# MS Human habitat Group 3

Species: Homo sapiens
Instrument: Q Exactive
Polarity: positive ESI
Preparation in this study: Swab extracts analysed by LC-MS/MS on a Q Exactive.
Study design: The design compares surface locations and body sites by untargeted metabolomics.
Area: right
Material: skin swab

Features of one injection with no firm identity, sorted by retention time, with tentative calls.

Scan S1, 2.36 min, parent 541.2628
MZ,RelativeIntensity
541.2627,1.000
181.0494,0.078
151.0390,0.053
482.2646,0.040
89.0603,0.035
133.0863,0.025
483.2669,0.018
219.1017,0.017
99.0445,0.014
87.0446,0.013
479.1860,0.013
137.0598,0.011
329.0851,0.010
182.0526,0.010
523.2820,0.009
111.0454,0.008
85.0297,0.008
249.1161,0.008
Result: [M+K]+ of C22H46O12, probably undecaethylene glycol, OCCOCCOCCOCCOCCOCCOCCOCCOCCOCCOCCO. Likely class: Organooxygen compounds. This ion alone may not settle the call. Confidence 0.80.
Fragment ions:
87.0446 = C4H7O2+
89.0603 = C4H9O2+ from *CCOCCO
99.0445 = C5H7O2+
137.0598 = C8H9O2+
151.0390 = C8H7O3+
181.0494 = C9H9O4+
219.1017 = C13H15O3+
541.2627 = C22H46KO12+ (precursor)

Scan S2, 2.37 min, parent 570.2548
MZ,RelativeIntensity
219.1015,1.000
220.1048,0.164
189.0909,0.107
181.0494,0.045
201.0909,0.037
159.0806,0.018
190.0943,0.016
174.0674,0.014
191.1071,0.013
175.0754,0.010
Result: Tentatively 5'-Methoxyisolariciresinol 3alpha-O-beta-glucopyranoside, COc1cc2c(cc1O)C(c1cc(OC)c(O)c(OC)c1)C(COC1OC(CO)C(O)C(O)C1O)C(CO)C2 or a related isomer (C27H36O12, [M+NH4]+). Likely class: Lignan glycosides. Confidence 0.53.
Structure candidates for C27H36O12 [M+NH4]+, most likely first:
0.18 5'-Methoxyisolariciresinol 3alpha-O-beta-glucopyranoside, COc1cc2c(cc1O)C(c1cc(OC)c(O)c(OC)c1)C(COC1OC(CO)C(O)C(O)C1O)C(CO)C2
0.13 Lyoniside, COc1cc(C2c3c(cc(OC)c(O)c3OC)CC(CO)C2COC2OCC(O)C(O)C2O)cc(OC)c1O
0.69 something else
Fragment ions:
181.0494 = C9H9O4+
189.0909 = C12H13O2+
219.1015 = C13H15O3+

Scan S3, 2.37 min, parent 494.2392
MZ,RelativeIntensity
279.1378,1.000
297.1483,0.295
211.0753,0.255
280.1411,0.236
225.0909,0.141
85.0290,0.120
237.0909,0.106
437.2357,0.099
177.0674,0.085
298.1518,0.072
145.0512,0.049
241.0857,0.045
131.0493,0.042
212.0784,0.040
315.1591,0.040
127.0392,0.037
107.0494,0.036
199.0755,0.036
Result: Likely formula C25H32O9 ([M+NH4]+, ion C25H36NO9+).

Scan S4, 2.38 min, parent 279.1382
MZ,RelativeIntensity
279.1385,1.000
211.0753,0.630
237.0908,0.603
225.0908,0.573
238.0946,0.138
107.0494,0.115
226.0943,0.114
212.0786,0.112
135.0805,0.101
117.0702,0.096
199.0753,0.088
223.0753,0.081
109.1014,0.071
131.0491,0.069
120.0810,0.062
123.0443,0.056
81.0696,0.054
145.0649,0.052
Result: Likely formula C19H18O2 ([M+H]+, ion C19H19O2+). Confidence 0.88.
Structure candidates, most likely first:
0.30 Oc1ccc2cc1Oc1ccc(cc1)CCC=CC=CC2 as [M+H]+
0.05 Oc1ccc2cc1Oc1ccc(cc1)CCC=CC(O)CC2 as [M+H-H2O]+
0.65 something else
Fragment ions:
81.0696 = C6H9+
107.0494 = C7H7O+
109.1014 = C8H13+
117.0702 = C9H9+
123.0443 = C7H7O2+
131.0491 = C9H7O+
135.0805 = C9H11O+
145.0649 = C10H9O+
199.0753 = C13H11O2+ (C6H8 lost)
211.0753 = C14H11O2+ (C5H8 lost)
223.0753 = C15H11O2+ (C4H8 lost)
225.0908 = C15H13O2+ (C4H6 lost)
237.0908 = C16H13O2+ (C3H6 lost)
279.1385 = C19H19O2+ (precursor)

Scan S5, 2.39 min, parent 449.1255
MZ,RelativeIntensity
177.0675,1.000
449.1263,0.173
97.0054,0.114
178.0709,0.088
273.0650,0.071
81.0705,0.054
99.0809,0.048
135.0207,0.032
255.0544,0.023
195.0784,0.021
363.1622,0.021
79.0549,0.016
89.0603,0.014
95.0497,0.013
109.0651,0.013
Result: Tentatively CCC1(COP(C)(=O)OCC2(CC)COP(C)(=O)OC2)COP(C)(=O)OC1 (C15H31O9P3, [M+H]+). Likely class: Organic phosphonic acids and derivatives. Confidence 0.68.
Structure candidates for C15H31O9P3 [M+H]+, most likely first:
0.68 CCC1(COP(C)(=O)OCC2(CC)COP(C)(=O)OC2)COP(C)(=O)OC1
0.32 something else
Fragment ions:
81.0705 = C6H9+
97.0054 = CH6O3P+
99.0809 = C6H11O+
177.0675 = C7H14O3P+
273.0650 = C8H19O6P2+
449.1263 = C15H32O9P3+ (precursor)

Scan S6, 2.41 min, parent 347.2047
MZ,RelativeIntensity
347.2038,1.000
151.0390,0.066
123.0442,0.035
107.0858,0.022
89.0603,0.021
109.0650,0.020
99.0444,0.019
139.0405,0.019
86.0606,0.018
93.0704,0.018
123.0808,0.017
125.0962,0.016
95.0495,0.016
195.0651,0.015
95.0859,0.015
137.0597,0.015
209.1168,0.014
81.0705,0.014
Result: Likely formula C15H32O7 ([M+Na]+, ion C15H32NaO7+). This ion alone may not settle the call. Confidence 0.79.
Fragment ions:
81.0705 = C6H9+
89.0603 = C4H9O2+
93.0704 = C7H9+
95.0495 = C6H7O+
95.0859 = C7H11+
99.0444 = C5H7O2+
107.0858 = C8H11+
109.0650 = C7H9O+
123.0442 = C7H7O2+
123.0808 = C8H11O+
125.0962 = C8H13O+
137.0597 = C8H9O2+
209.1168 = C12H17O3+
347.2038 = C15H32NaO7+ (precursor)

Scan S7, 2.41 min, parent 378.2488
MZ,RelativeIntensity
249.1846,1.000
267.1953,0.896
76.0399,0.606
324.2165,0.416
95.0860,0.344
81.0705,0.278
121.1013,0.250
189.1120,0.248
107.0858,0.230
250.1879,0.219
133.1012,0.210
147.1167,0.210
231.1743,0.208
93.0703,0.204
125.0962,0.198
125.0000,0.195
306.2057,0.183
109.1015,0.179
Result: Likely formula C18H35NO7 ([M+H]+, ion C18H36NO7+). Confidence 0.86.
Fragment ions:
76.0399 = C2H6NO2+
81.0705 = C6H9+
93.0703 = C7H9+
95.0860 = C7H11+
107.0858 = C8H11+
109.1015 = C8H13+
121.1013 = C9H13+
125.0962 = C8H13O+
147.1167 = C11H15+
189.1120 = C9H17O4+
231.1743 = C16H23O+
249.1846 = C16H25O2+
267.1953 = C16H27O3+
306.2057 = C18H28NO3+ (H8O4 lost)
324.2165 = C18H30NO4+ (3 H2O lost)

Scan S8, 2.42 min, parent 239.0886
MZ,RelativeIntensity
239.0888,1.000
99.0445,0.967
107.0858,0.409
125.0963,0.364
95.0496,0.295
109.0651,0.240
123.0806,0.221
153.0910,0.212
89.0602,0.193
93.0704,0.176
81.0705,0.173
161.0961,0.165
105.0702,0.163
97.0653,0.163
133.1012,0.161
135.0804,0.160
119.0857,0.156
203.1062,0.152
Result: Likely formula C10H16O5 ([M+Na]+, ion C10H16NaO5+). Confidence 0.83.
Fragment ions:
81.0705 = C6H9+
89.0602 = C4H9O2+
93.0704 = C7H9+
95.0496 = C6H7O+
97.0653 = C6H9O+
99.0445 = C5H7O2+
105.0702 = C8H9+
107.0858 = C8H11+
109.0651 = C7H9O+
119.0857 = C9H11+
123.0806 = C8H11O+
125.0963 = C8H13O+
135.0804 = C9H11O+
153.0910 = C9H13O2+ (CH3NaO3 lost)
239.0888 = C10H16NaO5+ (precursor)

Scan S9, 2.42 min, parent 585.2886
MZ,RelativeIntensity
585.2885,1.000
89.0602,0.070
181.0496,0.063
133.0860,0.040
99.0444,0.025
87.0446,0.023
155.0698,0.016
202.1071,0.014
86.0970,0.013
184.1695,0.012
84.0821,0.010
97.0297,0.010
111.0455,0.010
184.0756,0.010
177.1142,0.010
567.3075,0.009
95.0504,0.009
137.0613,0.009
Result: Low-mass fragments fit 99.0444 C5H7O2+, 89.0602 C4H9O2+, 87.0446 C4H7O2+, 86.0970 C5H12N+. Commonly read as 89.0602 (polyethylene glycol unit), though other structures fit.

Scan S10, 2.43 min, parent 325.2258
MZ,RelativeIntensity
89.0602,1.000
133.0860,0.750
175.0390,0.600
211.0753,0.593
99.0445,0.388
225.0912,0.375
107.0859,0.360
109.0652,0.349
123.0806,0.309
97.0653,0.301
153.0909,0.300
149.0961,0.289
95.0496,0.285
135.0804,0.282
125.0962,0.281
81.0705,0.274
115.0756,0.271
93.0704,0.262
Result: Low-mass fragments fit 115.0756 C6H11O2+, 109.0652 C7H9O+, 107.0859 C8H11+, 99.0445 C5H7O2+, 97.0653 C6H9O+, 95.0496 C6H7O+, 93.0704 C7H9+, 89.0602 C4H9O2+, 81.0705 C6H9+. Commonly read as 89.0602 (polyethylene glycol unit), though other structures fit.

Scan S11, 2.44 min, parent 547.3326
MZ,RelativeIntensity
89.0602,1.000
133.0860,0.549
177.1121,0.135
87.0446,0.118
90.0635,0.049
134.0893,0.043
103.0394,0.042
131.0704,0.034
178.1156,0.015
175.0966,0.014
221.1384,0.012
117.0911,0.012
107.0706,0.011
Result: [M+H]+ of C24H50O13, probably dodecaethylene glycol, OCCOCCOCCOCCOCCOCCOCCOCCOCCOCCOCCOCCO. Likely class: Organooxygen compounds. Confidence 0.84.
Structure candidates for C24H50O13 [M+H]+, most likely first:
0.84 dodecaethylene glycol, OCCOCCOCCOCCOCCOCCOCCOCCOCCOCCOCCOCCO
0.16 something else
Fragment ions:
87.0446 = C4H7O2+
89.0602 = C4H9O2+ from *CCOCCO
103.0394 = C4H7O3+
177.1121 = C8H17O4+ from *CCOCCOCCOCCO

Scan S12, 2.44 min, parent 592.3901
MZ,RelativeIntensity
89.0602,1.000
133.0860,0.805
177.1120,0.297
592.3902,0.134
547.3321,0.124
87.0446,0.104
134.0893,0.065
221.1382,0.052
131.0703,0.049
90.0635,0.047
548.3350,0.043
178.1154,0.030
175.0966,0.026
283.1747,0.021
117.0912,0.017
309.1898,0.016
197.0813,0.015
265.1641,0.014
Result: Likely formula C26H54O13 ([M+NH4]+, ion C26H58NO13+). Likely class: Organooxygen compounds. Confidence 0.77.
Structure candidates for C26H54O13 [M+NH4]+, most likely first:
0.43 CCOCCOCCOCCOCCOCCOCCOCCOCCOCCOCCOCCOCCO
0.05 OCCOCCOCCOCCOCCOCCCCOCCOCCOCCOCCOCCOCCO
0.52 something else
Fragment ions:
87.0446 = C4H7O2+
89.0602 = C4H9O2+
131.0703 = C6H11O3+
177.1120 = C8H17O4+
221.1382 = C10H21O5+
547.3321 = C24H51O13+ (C2H7N lost)
592.3902 = C26H58NO13+ (precursor)

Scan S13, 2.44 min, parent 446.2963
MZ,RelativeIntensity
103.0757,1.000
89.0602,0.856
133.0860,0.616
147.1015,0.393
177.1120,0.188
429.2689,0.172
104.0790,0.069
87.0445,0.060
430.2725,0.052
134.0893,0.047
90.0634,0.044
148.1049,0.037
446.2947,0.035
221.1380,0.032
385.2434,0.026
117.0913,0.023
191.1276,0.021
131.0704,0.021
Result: [M+NH4]+ of C19H40O10, probably nonaethylene glycol monomethyl ether, COCCOCCOCCOCCOCCOCCOCCOCCOCCO. Likely class: Organooxygen compounds. Confidence 0.73.
Structure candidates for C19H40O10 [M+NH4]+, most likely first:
0.73 nonaethylene glycol monomethyl ether, COCCOCCOCCOCCOCCOCCOCCOCCOCCO
0.27 something else
Fragment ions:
87.0445 = C4H7O2+
89.0602 = C4H9O2+
103.0757 = C5H11O2+ from *CCOCCOC
147.1015 = C7H15O3+ from *CCOCCOCCOC
177.1120 = C8H17O4+
429.2689 = C19H41O10+ (NH3 lost)
446.2947 = C19H44NO10+ (precursor)

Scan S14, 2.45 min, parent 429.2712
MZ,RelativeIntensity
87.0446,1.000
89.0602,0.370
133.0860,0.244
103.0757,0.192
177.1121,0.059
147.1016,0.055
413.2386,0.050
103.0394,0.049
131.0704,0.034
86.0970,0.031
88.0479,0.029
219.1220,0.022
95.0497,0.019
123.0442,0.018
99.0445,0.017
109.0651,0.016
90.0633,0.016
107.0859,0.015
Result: Tentatively nonaethylene glycol monomethyl ether, COCCOCCOCCOCCOCCOCCOCCOCCOCCO (C19H40O10, [M+H]+). Likely class: Organooxygen compounds. Confidence 0.53.
Structure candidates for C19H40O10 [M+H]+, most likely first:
0.53 nonaethylene glycol monomethyl ether, COCCOCCOCCOCCOCCOCCOCCOCCOCCO
0.47 something else
Fragment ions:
87.0446 = C4H7O2+
89.0602 = C4H9O2+
103.0394 = C4H7O3+
103.0757 = C5H11O2+
147.1016 = C7H15O3+
177.1121 = C8H17O4+
413.2386 = C18H37O10+ (CH4 lost)

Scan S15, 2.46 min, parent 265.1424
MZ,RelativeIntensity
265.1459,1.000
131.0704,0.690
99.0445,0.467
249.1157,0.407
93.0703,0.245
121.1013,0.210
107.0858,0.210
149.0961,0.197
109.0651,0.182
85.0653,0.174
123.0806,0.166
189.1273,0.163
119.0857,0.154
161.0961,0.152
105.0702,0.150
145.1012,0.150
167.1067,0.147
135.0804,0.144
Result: Neutral losses: C6H10O4 to 119.0857. Low-mass fragments fit 145.1012 C11H13+, 121.1013 C9H13+, 119.0857 C9H11+, 109.0651 C7H9O+, 107.0858 C8H11+, 105.0702 C8H9+, 99.0445 C5H7O2+, 93.0703 C7H9+, 85.0653 C5H9O+.

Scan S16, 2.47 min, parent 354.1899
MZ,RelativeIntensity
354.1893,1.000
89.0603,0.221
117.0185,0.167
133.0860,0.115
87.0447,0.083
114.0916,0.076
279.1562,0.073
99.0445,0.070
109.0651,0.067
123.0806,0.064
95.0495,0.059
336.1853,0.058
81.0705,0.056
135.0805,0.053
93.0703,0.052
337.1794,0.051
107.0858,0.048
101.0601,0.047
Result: Likely formula C16H29NO6 ([M+Na]+, ion C16H29NNaO6+). This ion alone may not settle the call. Confidence 0.83.
Fragment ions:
81.0705 = C6H9+
87.0447 = C4H7O2+
89.0603 = C4H9O2+
93.0703 = C7H9+
95.0495 = C6H7O+
99.0445 = C5H7O2+
101.0601 = C5H9O2+
107.0858 = C8H11+
109.0651 = C7H9O+
114.0916 = C6H12NO+
117.0185 = C4H5O4+
123.0806 = C8H11O+
135.0805 = C9H11O+
279.1562 = C14H24NaO4+ (C2H5NO2 lost)
354.1893 = C16H29NNaO6+ (precursor)

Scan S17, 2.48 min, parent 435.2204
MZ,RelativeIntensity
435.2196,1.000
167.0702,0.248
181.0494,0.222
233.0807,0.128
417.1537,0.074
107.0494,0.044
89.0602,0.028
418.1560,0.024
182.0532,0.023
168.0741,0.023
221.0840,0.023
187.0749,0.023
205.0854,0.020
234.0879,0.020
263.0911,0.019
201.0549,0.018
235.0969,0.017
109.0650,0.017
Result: Tentatively CCOC(=O)COCCOCCOCCOCCOCCOCCOCCO (C18H36O10, [M+Na]+). This ion alone may not settle the call. Confidence 0.51.
Fragment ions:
89.0602 = C4H9O2+
107.0494 = C7H7O+
109.0650 = C7H9O+
167.0702 = C9H11O3+
181.0494 = C9H9O4+
187.0749 = C12H11O2+
201.0549 = C12H9O3+
205.0854 = C12H13O3+
233.0807 = C13H13O4+
235.0969 = C13H15O4+
435.2196 = C18H36NaO10+ (precursor)

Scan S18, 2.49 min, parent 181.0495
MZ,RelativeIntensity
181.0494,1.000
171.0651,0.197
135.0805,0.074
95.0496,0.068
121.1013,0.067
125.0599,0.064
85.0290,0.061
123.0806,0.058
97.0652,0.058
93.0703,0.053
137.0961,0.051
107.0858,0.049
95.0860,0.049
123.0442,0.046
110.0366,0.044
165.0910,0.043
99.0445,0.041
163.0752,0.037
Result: The ion is C9H9O4+.

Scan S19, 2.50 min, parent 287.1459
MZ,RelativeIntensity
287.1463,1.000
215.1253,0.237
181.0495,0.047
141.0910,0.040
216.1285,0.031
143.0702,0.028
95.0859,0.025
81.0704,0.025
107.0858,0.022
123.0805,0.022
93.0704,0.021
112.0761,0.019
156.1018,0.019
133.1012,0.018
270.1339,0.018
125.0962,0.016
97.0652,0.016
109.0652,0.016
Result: Likely formula C12H24O6 ([M+Na]+, ion C12H24NaO6+). Confidence 0.73.
Fragment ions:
81.0704 = C6H9+
93.0704 = C7H9+
95.0859 = C7H11+
97.0652 = C6H9O+
107.0858 = C8H11+
109.0652 = C7H9O+
123.0805 = C8H11O+
125.0962 = C8H13O+
141.0910 = C8H13O2+
143.0702 = C7H11O3+
215.1253 = C9H20NaO4+ (C3H4O2 lost)
287.1463 = C12H24NaO6+ (precursor)

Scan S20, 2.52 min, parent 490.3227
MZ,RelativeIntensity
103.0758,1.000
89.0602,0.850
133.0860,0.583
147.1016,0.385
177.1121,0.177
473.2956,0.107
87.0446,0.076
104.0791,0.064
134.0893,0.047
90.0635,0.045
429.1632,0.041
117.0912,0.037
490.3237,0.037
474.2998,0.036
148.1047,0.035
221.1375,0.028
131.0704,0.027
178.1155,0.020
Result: [M+NH4]+ of C21H44O11, probably COCCOCCOCCOCCOCCOCCOCCOCCOCCOCCO. Confidence 0.75.
Structure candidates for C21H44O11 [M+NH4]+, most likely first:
0.75 COCCOCCOCCOCCOCCOCCOCCOCCOCCOCCO
0.25 something else
Fragment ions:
87.0446 = C4H7O2+
89.0602 = C4H9O2+
103.0758 = C5H11O2+ from *CCOCCOC
147.1016 = C7H15O3+ from *CCOCCOCCOC
177.1121 = C8H17O4+
473.2956 = C21H45O11+ (NH3 lost)
490.3237 = C21H48NO11+ (precursor)

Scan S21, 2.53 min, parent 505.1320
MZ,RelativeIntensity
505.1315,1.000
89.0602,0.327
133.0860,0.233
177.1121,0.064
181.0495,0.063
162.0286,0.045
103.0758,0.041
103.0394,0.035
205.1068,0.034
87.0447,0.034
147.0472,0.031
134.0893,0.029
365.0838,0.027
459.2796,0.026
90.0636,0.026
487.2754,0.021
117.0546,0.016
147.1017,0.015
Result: Tentatively COc1cc(OC2OC(COC(=O)c3cc(OC)c(O)c(OC)c3)C(O)C(O)C2O)ccc1O or a related isomer (C22H26O12, [M+Na]+). Confidence 0.51.
Structure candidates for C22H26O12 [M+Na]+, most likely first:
0.10 4-Hydroxy-2-methoxyphenol 1-O-(6-O-syringoyl)glucoside, COc1cc(O)ccc1OC1OC(COC(=O)c2cc(OC)c(O)c(OC)c2)C(O)C(O)C1O
0.07 COc1cc(OC2OC(COC(=O)c3cc(OC)c(O)c(OC)c3)C(O)C(O)C2O)ccc1O
0.83 something else
Fragment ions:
87.0447 = C4H7O2+
89.0602 = C4H9O2+
103.0394 = C4H7O3+
103.0758 = C5H11O2+
117.0546 = C5H9O3+
147.1017 = C7H15O3+
162.0286 = C7H7NaO3+•
177.1121 = C8H17O4+
181.0495 = C9H9O4+
205.1068 = C9H17O5+
365.0838 = C15H18NaO9+
505.1315 = C22H26NaO12+ (precursor)

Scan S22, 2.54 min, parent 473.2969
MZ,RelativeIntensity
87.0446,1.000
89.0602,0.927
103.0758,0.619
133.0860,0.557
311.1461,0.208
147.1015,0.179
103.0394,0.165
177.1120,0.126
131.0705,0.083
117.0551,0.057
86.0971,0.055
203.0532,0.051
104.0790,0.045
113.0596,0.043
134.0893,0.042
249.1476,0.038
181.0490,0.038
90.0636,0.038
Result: Tentatively COCCOCCOCCOCCOCCOCCOCCOCCOCCOCCO (C21H44O11, [M+H]+). Confidence 0.57.
Structure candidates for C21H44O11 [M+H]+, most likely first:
0.57 COCCOCCOCCOCCOCCOCCOCCOCCOCCOCCO
0.43 something else
Fragment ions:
87.0446 = C4H7O2+
89.0602 = C4H9O2+
103.0394 = C4H7O3+
103.0758 = C5H11O2+
113.0596 = C6H9O2+
117.0551 = C5H9O3+
131.0705 = C6H11O3+
147.1015 = C7H15O3+
177.1120 = C8H17O4+

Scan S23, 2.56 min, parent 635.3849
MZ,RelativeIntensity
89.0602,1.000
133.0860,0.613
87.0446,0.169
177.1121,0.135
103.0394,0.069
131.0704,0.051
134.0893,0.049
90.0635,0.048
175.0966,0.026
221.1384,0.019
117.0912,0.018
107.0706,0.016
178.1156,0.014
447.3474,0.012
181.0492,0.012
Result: [M+H]+ of C28H58O15, probably HO-PEG14-OH, OCCOCCOCCOCCOCCOCCOCCOCCOCCOCCOCCOCCOCCOCCO. Likely class: Organooxygen compounds. Confidence 0.83.
Structure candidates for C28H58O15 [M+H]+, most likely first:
0.83 HO-PEG14-OH, OCCOCCOCCOCCOCCOCCOCCOCCOCCOCCOCCOCCOCCOCCO
0.17 something else
Fragment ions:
87.0446 = C4H7O2+
89.0602 = C4H9O2+ from *CCOCCO
103.0394 = C4H7O3+
131.0704 = C6H11O3+
177.1121 = C8H17O4+ from *CCOCCOCCOCCO

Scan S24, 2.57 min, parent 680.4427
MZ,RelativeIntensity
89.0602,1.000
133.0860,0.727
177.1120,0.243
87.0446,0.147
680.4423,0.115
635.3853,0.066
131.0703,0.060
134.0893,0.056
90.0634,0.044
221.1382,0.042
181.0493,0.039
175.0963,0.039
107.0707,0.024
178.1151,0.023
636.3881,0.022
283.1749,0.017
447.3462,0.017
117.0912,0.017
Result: Likely formula C30H62O15 ([M+NH4]+, ion C30H66NO15+). Likely class: Organooxygen compounds. Confidence 0.87.
Structure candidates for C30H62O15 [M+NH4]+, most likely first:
0.43 CCOCCOCCOCCOCCOCCOCCOCCOCCOCCOCCOCCOCCOCCOCCO
0.17 OCCOCCOCCOCCOCCOCCOCCCCOCCOCCOCCOCCOCCOCCOCCO
0.40 something else
Fragment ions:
87.0446 = C4H7O2+
89.0602 = C4H9O2+
131.0703 = C6H11O3+
177.1120 = C8H17O4+
221.1382 = C10H21O5+
635.3853 = C28H59O15+ (C2H7N lost)
680.4423 = C30H66NO15+ (precursor)

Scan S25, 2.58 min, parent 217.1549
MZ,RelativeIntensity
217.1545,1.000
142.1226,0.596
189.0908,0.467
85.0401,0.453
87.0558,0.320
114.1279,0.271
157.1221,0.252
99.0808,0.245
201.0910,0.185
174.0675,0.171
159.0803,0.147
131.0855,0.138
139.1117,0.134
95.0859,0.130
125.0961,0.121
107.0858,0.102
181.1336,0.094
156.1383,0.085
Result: Ion formula probably C10H21N2O3+. Confidence 0.81.
Fragment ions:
85.0401 = C3H5N2O+
87.0558 = C3H7N2O+
95.0859 = C7H11+
99.0808 = C6H11O+
107.0858 = C8H11+
114.1279 = C7H16N+
125.0961 = C8H13O+ (C2H8N2O2 lost)
139.1117 = C9H15O+ (CH6N2O2 lost)
142.1226 = C8H16NO+ (C2H5NO2 lost)
156.1383 = C9H18NO+ (CH3NO2 lost)
157.1221 = C9H17O2+ (CH4N2O lost)
181.1336 = C10H17N2O+ (2 H2O lost)
217.1545 = C10H21N2O3+ (precursor)
